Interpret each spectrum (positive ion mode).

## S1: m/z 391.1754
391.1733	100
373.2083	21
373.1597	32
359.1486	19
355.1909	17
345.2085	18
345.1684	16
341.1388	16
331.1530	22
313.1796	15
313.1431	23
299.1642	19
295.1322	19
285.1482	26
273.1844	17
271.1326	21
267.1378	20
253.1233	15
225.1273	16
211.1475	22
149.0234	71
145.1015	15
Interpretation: C21H27O7+; most likely C21H26O7 as [M+H]+. No structure assigned. It comes off at 458 s.
Peak assignments: 145.1015 C11H13+; 149.0234 C8H5O3+; 211.1475 C16H19+; 225.1273 C16H17O+; 253.1233 C17H17O2+; 267.1378 C18H19O2+; 271.1326 C17H19O3+; 273.1844 C18H25O2+; 285.1482 C18H21O3+; 295.1322 C19H19O3+; 299.1642 C19H23O3+; 313.1431 C19H21O4+; 313.1796 C20H25O3+; 331.1530 C19H23O5+; 341.1388 C20H21O5+; 359.1486 C20H23O6+; 391.1733 C21H27O7+ precursor

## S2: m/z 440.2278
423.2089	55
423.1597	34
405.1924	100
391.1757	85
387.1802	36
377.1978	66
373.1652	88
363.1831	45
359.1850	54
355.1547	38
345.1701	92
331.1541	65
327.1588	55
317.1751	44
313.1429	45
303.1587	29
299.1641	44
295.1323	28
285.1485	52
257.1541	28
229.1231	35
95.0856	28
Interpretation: C22H34NO8+; most likely C22H30O8 as [M+NH4]+. No structure assigned. It comes off at 484 s.
Peak assignments: 95.0856 C7H11+; 229.1231 C15H17O2+; 257.1541 C17H21O2+; 295.1323 C19H19O3+; 299.1641 C19H23O3+; 303.1587 C18H23O4+; 313.1429 C19H21O4+; 317.1751 C19H25O4+; 327.1588 C20H23O4+; 331.1541 C19H23O5+; 345.1701 C20H25O5+; 355.1547 C21H23O5+; 359.1850 C21H27O5+; 373.1652 C21H25O6+; 387.1802 C22H27O6+; 391.1757 C21H27O7+

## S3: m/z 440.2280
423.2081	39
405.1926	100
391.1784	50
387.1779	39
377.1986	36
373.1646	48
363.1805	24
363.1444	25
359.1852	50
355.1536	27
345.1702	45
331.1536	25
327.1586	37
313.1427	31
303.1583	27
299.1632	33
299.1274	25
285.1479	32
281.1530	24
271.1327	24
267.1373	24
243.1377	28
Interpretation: C22H34NO8+; most likely C22H30O8 as [M+NH4]+. No structure assigned. It comes off at 460 s.
Peak assignments: 243.1377 C16H19O2+; 281.1530 C19H21O2+; 299.1632 C19H23O3+; 303.1583 C18H23O4+; 313.1427 C19H21O4+; 327.1586 C20H23O4+; 331.1536 C19H23O5+; 345.1702 C20H25O5+; 355.1536 C21H23O5+; 359.1852 C21H27O5+; 363.1444 C19H23O7+; 363.1805 C20H27O6+; 373.1646 C21H25O6+

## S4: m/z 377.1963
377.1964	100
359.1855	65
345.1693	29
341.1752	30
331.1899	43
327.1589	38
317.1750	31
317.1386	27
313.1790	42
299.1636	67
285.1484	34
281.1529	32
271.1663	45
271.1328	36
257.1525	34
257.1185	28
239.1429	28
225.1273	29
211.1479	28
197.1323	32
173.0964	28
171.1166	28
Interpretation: C21H29O6+; most likely C21H28O6 as [M+H]+. No structure assigned. It comes off at 478 s.
Peak assignments: 171.1166 C13H15+; 173.0964 C12H13O+; 197.1323 C15H17+; 211.1479 C16H19+; 225.1273 C16H17O+; 239.1429 C17H19O+; 271.1328 C17H19O3+; 281.1529 C19H21O2+; 285.1484 C18H21O3+; 299.1636 C19H23O3+; 313.1790 C20H25O3+; 317.1386 C18H21O5+; 317.1750 C19H25O4+; 327.1589 C20H23O4+; 331.1899 C20H27O4+; 341.1752 C21H25O4+; 345.1693 C20H25O5+; 359.1855 C21H27O5+; 377.1964 C21H29O6+ precursor

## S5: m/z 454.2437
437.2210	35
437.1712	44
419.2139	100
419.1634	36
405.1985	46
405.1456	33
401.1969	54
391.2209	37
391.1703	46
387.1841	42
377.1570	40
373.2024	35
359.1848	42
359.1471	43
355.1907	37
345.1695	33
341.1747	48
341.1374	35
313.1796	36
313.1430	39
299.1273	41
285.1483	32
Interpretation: Ion formula C23H36NO8+; adduct and structure open. A better scan would help confirm this. It comes off at 461 s.

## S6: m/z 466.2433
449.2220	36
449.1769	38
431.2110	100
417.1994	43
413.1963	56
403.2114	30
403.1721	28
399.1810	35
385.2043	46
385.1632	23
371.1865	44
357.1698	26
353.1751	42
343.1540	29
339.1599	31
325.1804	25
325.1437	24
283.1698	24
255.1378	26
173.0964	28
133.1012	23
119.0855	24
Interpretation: C24H36NO8+; most likely C24H32O8 as [M+NH4]+. No structure assigned. It comes off at 467 s.
Peak assignments: 119.0855 C9H11+; 133.1012 C10H13+; 173.0964 C12H13O+; 255.1378 C17H19O2+; 283.1698 C19H23O2+; 325.1804 C21H25O3+; 339.1599 C21H23O4+; 353.1751 C22H25O4+; 357.1698 C21H25O5+; 371.1865 C22H27O5+; 385.1632 C22H25O6+; 399.1810 C23H27O6+; 403.2114 C23H31O6+; 413.1963 C24H29O6+

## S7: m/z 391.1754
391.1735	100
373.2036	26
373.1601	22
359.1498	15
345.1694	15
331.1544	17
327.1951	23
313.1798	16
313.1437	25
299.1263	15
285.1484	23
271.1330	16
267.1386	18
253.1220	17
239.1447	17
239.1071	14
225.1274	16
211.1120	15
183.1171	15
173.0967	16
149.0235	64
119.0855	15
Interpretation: C21H27O7+; most likely C21H26O7 as [M+H]+. No structure assigned. It comes off at 466 s.
Peak assignments: 119.0855 C9H11+; 149.0235 C8H5O3+; 173.0967 C12H13O+; 183.1171 C14H15+; 211.1120 C15H15O+; 225.1274 C16H17O+; 239.1071 C16H15O2+; 253.1220 C17H17O2+; 267.1386 C18H19O2+; 271.1330 C17H19O3+; 285.1484 C18H21O3+; 313.1437 C19H21O4+; 313.1798 C20H25O3+; 331.1544 C19H23O5+; 345.1694 C20H25O5+; 359.1498 C20H23O6+; 391.1735 C21H27O7+ precursor

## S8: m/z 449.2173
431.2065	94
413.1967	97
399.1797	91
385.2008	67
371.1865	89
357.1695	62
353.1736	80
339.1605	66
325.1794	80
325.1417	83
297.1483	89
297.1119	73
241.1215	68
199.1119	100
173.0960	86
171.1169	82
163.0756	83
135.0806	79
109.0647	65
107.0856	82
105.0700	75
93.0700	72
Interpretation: C24H33O8+; most likely C24H32O8 as [M+H]+. No structure assigned. It comes off at 469 s.
Peak assignments: 93.0700 C7H9+; 105.0700 C8H9+; 107.0856 C8H11+; 109.0647 C7H9O+; 135.0806 C9H11O+; 163.0756 C10H11O2+; 171.1169 C13H15+; 173.0960 C12H13O+; 199.1119 C14H15O+; 241.1215 C16H17O2+; 297.1483 C19H21O3+; 325.1794 C21H25O3+; 353.1736 C22H25O4+; 357.1695 C21H25O5+; 371.1865 C22H27O5+; 385.2008 C23H29O5+; 399.1797 C23H27O6+; 413.1967 C24H29O6+; 431.2065 C24H31O7+

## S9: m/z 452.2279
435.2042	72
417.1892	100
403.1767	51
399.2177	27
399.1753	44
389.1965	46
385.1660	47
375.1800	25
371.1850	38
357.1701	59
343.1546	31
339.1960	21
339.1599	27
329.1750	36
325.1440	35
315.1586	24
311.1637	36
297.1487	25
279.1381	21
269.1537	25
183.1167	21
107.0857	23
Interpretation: C23H34NO8+; most likely C23H30O8 as [M+NH4]+. No structure assigned. Likely class: Prenol lipids. It comes off at 468 s.
Peak assignments: 107.0857 C8H11+; 183.1167 C14H15+; 269.1537 C18H21O2+; 311.1637 C20H23O3+; 315.1586 C19H23O4+; 325.1440 C20H21O4+; 329.1750 C20H25O4+; 339.1599 C21H23O4+; 339.1960 C22H27O3+; 343.1546 C20H23O5+; 357.1701 C21H25O5+; 371.1850 C22H27O5+; 375.1800 C21H27O6+; 385.1660 C22H25O6+; 389.1965 C22H29O6+; 403.1767 C22H27O7+

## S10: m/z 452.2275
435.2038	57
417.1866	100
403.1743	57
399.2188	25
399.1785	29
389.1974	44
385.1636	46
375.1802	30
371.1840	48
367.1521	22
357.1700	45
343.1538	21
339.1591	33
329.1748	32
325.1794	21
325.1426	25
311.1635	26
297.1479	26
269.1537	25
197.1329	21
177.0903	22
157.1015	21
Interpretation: C23H34NO8+; most likely C23H30O8 as [M+NH4]+. No structure assigned. It comes off at 482 s.
Peak assignments: 157.1015 C12H13+; 177.0903 C11H13O2+; 197.1329 C15H17+; 269.1537 C18H21O2+; 311.1635 C20H23O3+; 325.1426 C20H21O4+; 325.1794 C21H25O3+; 329.1748 C20H25O4+; 339.1591 C21H23O4+; 343.1538 C20H23O5+; 357.1700 C21H25O5+; 375.1802 C21H27O6+; 385.1636 C22H25O6+; 389.1974 C22H29O6+; 403.1743 C22H27O7+

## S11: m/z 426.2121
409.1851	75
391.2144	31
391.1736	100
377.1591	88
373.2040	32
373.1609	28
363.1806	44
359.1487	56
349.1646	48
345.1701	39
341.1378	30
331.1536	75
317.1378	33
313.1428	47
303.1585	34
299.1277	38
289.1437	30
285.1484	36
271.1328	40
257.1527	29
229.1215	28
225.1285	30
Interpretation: C21H32NO8+; most likely C21H28O8 as [M+NH4]+. No structure assigned. It comes off at 469 s.
Peak assignments: 229.1215 C15H17O2+; 257.1527 C17H21O2+; 285.1484 C18H21O3+; 289.1437 C17H21O4+; 299.1277 C18H19O4+; 303.1585 C18H23O4+; 313.1428 C19H21O4+; 317.1378 C18H21O5+; 331.1536 C19H23O5+; 341.1378 C20H21O5+; 345.1701 C20H25O5+; 349.1646 C19H25O6+; 359.1487 C20H23O6+; 363.1806 C20H27O6+; 377.1591 C20H25O7+; 409.1851 C21H29O8+

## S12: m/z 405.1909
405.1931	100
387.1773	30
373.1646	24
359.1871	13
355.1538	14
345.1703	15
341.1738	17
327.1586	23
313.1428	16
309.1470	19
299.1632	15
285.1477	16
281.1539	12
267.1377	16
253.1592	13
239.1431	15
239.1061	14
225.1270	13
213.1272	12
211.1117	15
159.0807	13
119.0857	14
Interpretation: C22H29O7+; most likely C22H28O7 as [M+H]+. No structure assigned. It comes off at 472 s.
Peak assignments: 119.0857 C9H11+; 159.0807 C11H11O+; 211.1117 C15H15O+; 213.1272 C15H17O+; 225.1270 C16H17O+; 239.1061 C16H15O2+; 239.1431 C17H19O+; 253.1592 C18H21O+; 267.1377 C18H19O2+; 281.1539 C19H21O2+; 285.1477 C18H21O3+; 299.1632 C19H23O3+; 313.1428 C19H21O4+; 327.1586 C20H23O4+; 341.1738 C21H25O4+; 345.1703 C20H25O5+; 355.1538 C21H23O5+; 373.1646 C21H25O6+; 405.1931 C22H29O7+ precursor

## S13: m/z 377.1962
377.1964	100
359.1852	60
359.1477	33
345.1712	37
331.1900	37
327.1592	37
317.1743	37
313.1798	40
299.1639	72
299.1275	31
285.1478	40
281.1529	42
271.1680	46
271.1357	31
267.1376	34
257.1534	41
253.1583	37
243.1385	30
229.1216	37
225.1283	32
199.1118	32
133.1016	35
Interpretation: C21H29O6+; most likely C21H28O6 as [M+H]+. No structure assigned. It comes off at 471 s.
Peak assignments: 133.1016 C10H13+; 199.1118 C14H15O+; 225.1283 C16H17O+; 229.1216 C15H17O2+; 243.1385 C16H19O2+; 253.1583 C18H21O+; 257.1534 C17H21O2+; 267.1376 C18H19O2+; 281.1529 C19H21O2+; 285.1478 C18H21O3+; 299.1275 C18H19O4+; 299.1639 C19H23O3+; 313.1798 C20H25O3+; 317.1743 C19H25O4+; 327.1592 C20H23O4+; 331.1900 C20H27O4+; 359.1852 C21H27O5+; 377.1964 C21H29O6+ precursor

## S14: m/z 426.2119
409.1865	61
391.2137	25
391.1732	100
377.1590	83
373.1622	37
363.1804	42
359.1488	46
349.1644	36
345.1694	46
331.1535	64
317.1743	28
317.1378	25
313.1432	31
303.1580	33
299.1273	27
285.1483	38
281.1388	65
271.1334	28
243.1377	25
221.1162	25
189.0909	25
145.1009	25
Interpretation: C21H32NO8+; most likely C21H28O8 as [M+NH4]+. No structure assigned. It comes off at 457 s.
Peak assignments: 145.1009 C11H13+; 189.0909 C12H13O2+; 243.1377 C16H19O2+; 281.1388 C15H21O5+; 285.1483 C18H21O3+; 299.1273 C18H19O4+; 303.1580 C18H23O4+; 313.1432 C19H21O4+; 317.1378 C18H21O5+; 317.1743 C19H25O4+; 331.1535 C19H23O5+; 345.1694 C20H25O5+; 349.1644 C19H25O6+; 359.1488 C20H23O6+; 363.1804 C20H27O6+; 377.1590 C20H25O7+; 409.1865 C21H29O8+

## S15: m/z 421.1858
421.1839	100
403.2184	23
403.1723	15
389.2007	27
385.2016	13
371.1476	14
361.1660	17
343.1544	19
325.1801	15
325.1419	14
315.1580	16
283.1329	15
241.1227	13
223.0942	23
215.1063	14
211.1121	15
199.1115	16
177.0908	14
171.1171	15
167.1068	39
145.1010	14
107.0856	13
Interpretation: C22H29O8+; most likely C22H28O8 as [M+H]+. No structure assigned. Likely class: Prenol lipids. It comes off at 473 s.
Peak assignments: 107.0856 C8H11+; 145.1010 C11H13+; 167.1068 C10H15O2+; 171.1171 C13H15+; 177.0908 C11H13O2+; 199.1115 C14H15O+; 211.1121 C15H15O+; 215.1063 C14H15O2+; 241.1227 C16H17O2+; 283.1329 C18H19O3+; 315.1580 C19H23O4+; 325.1801 C21H25O3+; 343.1544 C20H23O5+; 361.1660 C20H25O6+; 371.1476 C21H23O6+; 421.1839 C22H29O8+ precursor

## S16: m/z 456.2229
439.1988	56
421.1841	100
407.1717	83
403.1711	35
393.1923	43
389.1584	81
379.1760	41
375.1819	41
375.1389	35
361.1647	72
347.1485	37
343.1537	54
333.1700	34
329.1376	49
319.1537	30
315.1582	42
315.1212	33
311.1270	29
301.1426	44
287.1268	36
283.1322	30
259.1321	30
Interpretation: C22H34NO9+; most likely C22H30O9 as [M+NH4]+. No structure assigned. It comes off at 458 s.
Peak assignments: 259.1321 C16H19O3+; 311.1270 C19H19O4+; 315.1582 C19H23O4+; 319.1537 C18H23O5+; 329.1376 C19H21O5+; 333.1700 C19H25O5+; 343.1537 C20H23O5+; 347.1485 C19H23O6+; 361.1647 C20H25O6+; 379.1760 C20H27O7+; 389.1584 C21H25O7+; 393.1923 C21H29O7+

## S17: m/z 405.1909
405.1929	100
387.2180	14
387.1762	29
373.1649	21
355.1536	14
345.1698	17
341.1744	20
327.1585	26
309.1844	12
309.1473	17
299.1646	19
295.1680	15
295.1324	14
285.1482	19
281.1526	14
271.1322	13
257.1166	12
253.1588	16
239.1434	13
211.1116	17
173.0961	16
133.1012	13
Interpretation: C22H29O7+; most likely C22H28O7 as [M+H]+. No structure assigned. It comes off at 479 s.
Peak assignments: 133.1012 C10H13+; 173.0961 C12H13O+; 211.1116 C15H15O+; 239.1434 C17H19O+; 253.1588 C18H21O+; 257.1166 C16H17O3+; 271.1322 C17H19O3+; 285.1482 C18H21O3+; 295.1324 C19H19O3+; 299.1646 C19H23O3+; 309.1844 C21H25O2+; 327.1585 C20H23O4+; 341.1744 C21H25O4+; 345.1698 C20H25O5+; 355.1536 C21H23O5+; 373.1649 C21H25O6+; 405.1929 C22H29O7+ precursor

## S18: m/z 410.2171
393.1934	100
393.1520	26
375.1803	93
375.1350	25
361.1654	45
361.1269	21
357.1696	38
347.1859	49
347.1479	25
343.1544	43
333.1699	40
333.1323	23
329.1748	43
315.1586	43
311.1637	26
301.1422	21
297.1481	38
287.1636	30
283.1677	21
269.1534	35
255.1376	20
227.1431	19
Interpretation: C21H32NO7+; most likely C21H28O7 as [M+NH4]+. No structure assigned. It comes off at 460 s.
Peak assignments: 227.1431 C16H19O+; 269.1534 C18H21O2+; 287.1636 C18H23O3+; 297.1481 C19H21O3+; 311.1637 C20H23O3+; 315.1586 C19H23O4+; 329.1748 C20H25O4+; 333.1323 C18H21O6+; 333.1699 C19H25O5+; 343.1544 C20H23O5+; 347.1479 C19H23O6+; 347.1859 C20H27O5+; 357.1696 C21H25O5+; 361.1654 C20H25O6+; 375.1803 C21H27O6+

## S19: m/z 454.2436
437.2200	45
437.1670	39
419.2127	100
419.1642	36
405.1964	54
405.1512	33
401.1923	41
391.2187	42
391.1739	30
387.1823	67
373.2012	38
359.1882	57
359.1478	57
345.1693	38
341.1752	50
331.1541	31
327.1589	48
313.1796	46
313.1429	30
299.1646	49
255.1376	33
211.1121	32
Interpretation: Ion formula C23H36NO8+; adduct and structure open. It comes off at 482 s.
Peak assignments: 211.1121 C15H15O+; 313.1796 C20H25O3+; 327.1589 C20H23O4+; 341.1752 C21H25O4+; 345.1693 C20H25O5+; 359.1478 C20H23O6+; 373.2012 C22H29O5+; 391.1739 C21H27O7+

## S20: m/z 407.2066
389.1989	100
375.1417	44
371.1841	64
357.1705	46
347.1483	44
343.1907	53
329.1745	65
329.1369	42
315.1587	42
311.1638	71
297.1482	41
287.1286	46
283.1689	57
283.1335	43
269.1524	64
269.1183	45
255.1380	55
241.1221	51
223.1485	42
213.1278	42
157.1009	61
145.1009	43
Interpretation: C22H31O7+; most likely C22H30O7 as [M+H]+. No structure assigned. It comes off at 471 s.
Peak assignments: 145.1009 C11H13+; 157.1009 C12H13+; 213.1278 C15H17O+; 223.1485 C17H19+; 241.1221 C16H17O2+; 255.1380 C17H19O2+; 283.1689 C19H23O2+; 287.1286 C17H19O4+; 297.1482 C19H21O3+; 311.1638 C20H23O3+; 315.1587 C19H23O4+; 329.1745 C20H25O4+; 343.1907 C21H27O4+; 347.1483 C19H23O6+; 357.1705 C21H25O5+; 371.1841 C22H27O5+

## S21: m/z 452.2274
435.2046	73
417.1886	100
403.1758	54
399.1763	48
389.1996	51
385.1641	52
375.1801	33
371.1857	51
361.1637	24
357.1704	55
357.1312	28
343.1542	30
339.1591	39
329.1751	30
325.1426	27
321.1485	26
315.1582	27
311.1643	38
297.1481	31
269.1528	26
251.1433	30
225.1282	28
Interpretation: C23H34NO8+; most likely C23H30O8 as [M+NH4]+. No structure assigned. It comes off at 462 s.
Peak assignments: 225.1282 C16H17O+; 269.1528 C18H21O2+; 311.1643 C20H23O3+; 315.1582 C19H23O4+; 321.1485 C21H21O3+; 325.1426 C20H21O4+; 329.1751 C20H25O4+; 339.1591 C21H23O4+; 343.1542 C20H23O5+; 357.1704 C21H25O5+; 361.1637 C20H25O6+; 371.1857 C22H27O5+; 375.1801 C21H27O6+; 385.1641 C22H25O6+; 403.1758 C22H27O7+

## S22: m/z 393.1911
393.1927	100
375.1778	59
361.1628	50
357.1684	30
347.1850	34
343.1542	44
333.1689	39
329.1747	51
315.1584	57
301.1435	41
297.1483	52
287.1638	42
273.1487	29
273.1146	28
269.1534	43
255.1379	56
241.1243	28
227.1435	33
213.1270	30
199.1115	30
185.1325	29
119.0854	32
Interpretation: C21H29O7+; most likely C21H28O7 as [M+H]+. No structure assigned. It comes off at 459 s.
Peak assignments: 119.0854 C9H11+; 185.1325 C14H17+; 199.1115 C14H15O+; 213.1270 C15H17O+; 227.1435 C16H19O+; 255.1379 C17H19O2+; 269.1534 C18H21O2+; 273.1487 C17H21O3+; 287.1638 C18H23O3+; 297.1483 C19H21O3+; 301.1435 C18H21O4+; 315.1584 C19H23O4+; 329.1747 C20H25O4+; 333.1689 C19H25O5+; 343.1542 C20H23O5+; 347.1850 C20H27O5+; 357.1684 C21H25O5+; 393.1927 C21H29O7+ precursor

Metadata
Source given for the study: environmental samples
MS platform: Q Exactive
Method: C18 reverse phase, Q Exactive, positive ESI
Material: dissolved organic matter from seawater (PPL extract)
Extract: solid phase extraction (PPL), methanol
Study: Lab ETNP 2017 and 2018
Repository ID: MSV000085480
